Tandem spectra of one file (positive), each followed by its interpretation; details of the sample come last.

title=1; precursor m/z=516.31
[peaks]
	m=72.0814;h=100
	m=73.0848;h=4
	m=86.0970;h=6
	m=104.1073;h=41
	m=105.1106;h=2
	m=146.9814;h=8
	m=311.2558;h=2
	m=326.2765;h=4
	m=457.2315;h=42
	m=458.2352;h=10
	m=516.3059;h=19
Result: Fragments with one fitting formula: 104.1073 C5H14NO+, 86.0970 C5H12N+, 72.0814 C4H10N+. Possible markers: 104.1073 (choline). No formula scored well. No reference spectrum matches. RT = 15.7 min

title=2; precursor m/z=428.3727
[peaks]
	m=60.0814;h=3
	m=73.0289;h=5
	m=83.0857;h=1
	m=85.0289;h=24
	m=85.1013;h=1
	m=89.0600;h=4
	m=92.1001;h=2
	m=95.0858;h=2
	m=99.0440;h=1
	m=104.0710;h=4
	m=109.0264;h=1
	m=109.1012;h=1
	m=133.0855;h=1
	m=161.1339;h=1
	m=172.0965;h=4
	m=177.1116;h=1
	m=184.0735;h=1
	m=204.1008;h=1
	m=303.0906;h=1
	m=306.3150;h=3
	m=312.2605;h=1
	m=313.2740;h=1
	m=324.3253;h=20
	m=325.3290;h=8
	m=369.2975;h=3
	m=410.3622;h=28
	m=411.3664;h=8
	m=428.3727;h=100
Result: Fragments with one fitting formula: 104.0710 C4H10NO2+, 95.0858 C7H11+, 89.0600 C4H9O2+, 85.0289 C4H5O2+, 73.0289 C3H5O2+, 60.0814 C3H10N+. Possible markers: 85.0289 (the acylcarnitine marker). No formula scored well. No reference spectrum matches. RT = 15.7 min

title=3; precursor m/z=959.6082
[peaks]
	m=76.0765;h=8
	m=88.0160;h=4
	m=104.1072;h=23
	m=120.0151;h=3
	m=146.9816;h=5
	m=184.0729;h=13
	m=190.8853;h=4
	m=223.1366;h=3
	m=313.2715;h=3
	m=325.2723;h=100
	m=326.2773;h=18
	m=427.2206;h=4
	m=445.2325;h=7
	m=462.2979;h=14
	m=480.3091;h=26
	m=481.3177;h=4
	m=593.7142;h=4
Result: Fragments with one fitting formula: 104.1072 C5H14NO+, 76.0765 C3H10NO+. Possible markers: 104.1072 (choline). No formula scored well. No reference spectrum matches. RT = 15.7 min

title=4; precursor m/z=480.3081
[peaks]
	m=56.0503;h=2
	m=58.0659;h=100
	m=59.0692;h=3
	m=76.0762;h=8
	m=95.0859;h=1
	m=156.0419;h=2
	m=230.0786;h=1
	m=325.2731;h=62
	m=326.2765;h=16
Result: Fragments with one fitting formula: 76.0762 C3H10NO+, 58.0659 C3H8N+. No formula scored well. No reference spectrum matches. RT = 15.8 min

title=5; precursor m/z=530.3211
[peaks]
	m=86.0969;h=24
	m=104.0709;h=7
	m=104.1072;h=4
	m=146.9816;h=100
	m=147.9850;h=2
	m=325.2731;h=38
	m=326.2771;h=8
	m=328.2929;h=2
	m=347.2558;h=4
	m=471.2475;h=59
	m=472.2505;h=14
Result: Fragments with one fitting formula: 104.0709 C4H10NO2+, 86.0969 C5H12N+. Possible markers: 86.0969 (leucine or isoleucine immonium). No formula scored well. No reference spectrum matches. RT = 15.8 min

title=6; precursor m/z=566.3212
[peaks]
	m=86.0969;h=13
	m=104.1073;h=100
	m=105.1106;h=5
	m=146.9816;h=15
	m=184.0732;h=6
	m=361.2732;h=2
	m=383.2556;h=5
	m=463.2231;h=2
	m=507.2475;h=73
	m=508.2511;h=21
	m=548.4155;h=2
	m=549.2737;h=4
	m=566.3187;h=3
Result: Fragments with one fitting formula: 104.1073 C5H14NO+, 86.0969 C5H12N+. Possible markers: 104.1073 (choline). No formula scored well. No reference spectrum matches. RT = 15.8 min

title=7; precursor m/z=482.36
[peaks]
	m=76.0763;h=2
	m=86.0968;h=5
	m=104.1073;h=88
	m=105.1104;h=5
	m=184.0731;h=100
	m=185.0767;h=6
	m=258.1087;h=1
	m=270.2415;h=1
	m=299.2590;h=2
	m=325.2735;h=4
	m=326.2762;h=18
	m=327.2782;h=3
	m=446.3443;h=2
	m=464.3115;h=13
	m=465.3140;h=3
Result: Fragments with one fitting formula: 104.1073 C5H14NO+, 86.0968 C5H12N+. Possible markers: 104.1073 (choline). No formula scored well. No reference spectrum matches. RT = 15.8 min

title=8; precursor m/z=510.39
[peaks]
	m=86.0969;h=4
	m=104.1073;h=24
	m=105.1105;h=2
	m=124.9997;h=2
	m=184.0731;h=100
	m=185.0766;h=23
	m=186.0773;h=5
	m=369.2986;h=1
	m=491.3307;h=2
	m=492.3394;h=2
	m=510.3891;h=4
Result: Fragments with one fitting formula: 104.1073 C5H14NO+. Possible markers: 104.1073 (choline). No formula scored well. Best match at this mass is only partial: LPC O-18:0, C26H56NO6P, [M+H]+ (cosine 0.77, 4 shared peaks). RT = 15.8 min

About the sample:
Source: Theonella swinhoei
Mass spectrometer: Q Exactive
Preparation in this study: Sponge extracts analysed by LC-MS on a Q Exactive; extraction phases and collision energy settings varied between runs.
Study: Theonella swinhoei (white chemotype)
Repository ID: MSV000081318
